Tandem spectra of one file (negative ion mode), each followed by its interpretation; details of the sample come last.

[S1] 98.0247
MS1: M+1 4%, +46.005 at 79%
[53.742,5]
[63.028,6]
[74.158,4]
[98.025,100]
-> Tentative composition C4H4NO2-. This ion alone may not settle the call. Eluted at 399 s. CE 40.

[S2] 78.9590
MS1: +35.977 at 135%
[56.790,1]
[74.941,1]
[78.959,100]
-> Composition O3P-; not identified further. May be an in-source fragment. Eluted at 403 s. CE 30.

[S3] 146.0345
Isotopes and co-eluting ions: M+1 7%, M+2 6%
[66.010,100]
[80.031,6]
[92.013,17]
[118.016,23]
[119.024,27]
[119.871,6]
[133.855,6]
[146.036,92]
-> Tentative composition C7H4N3O-. Eluted at 403 s. CE 40.

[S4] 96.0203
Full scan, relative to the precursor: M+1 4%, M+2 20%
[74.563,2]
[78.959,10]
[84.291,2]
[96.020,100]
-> Composition C3H2N3O-; not identified further. This scan alone may not settle the call. Eluted at 408 s. CE 40.

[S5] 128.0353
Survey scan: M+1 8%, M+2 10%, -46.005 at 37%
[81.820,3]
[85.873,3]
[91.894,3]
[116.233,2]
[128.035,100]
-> Composition C5H6NO3-; not identified further. This scan alone may not settle the call. Eluted at 409 s. CE 20.

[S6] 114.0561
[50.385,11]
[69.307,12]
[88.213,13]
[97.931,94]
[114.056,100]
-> Tentative composition C5H8NO2-. This scan alone may not settle the call. Much of the strong signal is not assigned to this ion. Eluted at 410 s. CE 40.

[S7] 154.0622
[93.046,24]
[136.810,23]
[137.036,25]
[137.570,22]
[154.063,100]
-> Composition C6H8N3O2-; not identified further. Likely class: Carboxylic acids and derivatives. Eluted at 410 s. CE 30.
Peak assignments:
  93.046 C5H5N2- (CH3NO2 lost)
  137.036 C6H5N2O2- (NH3 lost)
  154.063 precursor

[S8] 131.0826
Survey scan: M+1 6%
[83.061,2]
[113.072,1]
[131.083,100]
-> [M-H]- of C5H12N2O2, probably Ornithine, NCCCC(N)C(=O)O. Likely class: Carboxylic acids and derivatives. Eluted at 413 s. CE 40.
Candidates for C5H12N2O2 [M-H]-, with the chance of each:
  Ornithine, NCCCC(N)C(=O)O: 80%
  none of these: 20%
Peak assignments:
  83.061 C4H7N2- (CH4O2 lost)
  113.072 C5H9N2O- (H2O lost)
  131.083 precursor

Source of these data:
MS platform: Thermo Orbitrap Exploris 120
Run type: pooled QC
Sample metadata: chromatography: HILIC; Atlantis Premier BEH Z-HILIC Column (2.1 × 100 mm, 1.7 μm); material: Colon
Project: Metabolic Flux Analysis of Glycolysis and the Pentose Phosphate Pathway Using U-¹³C-Glucose Stable Isotope Tracing in WT type and TIGAR-knockout HIEC-6 cells
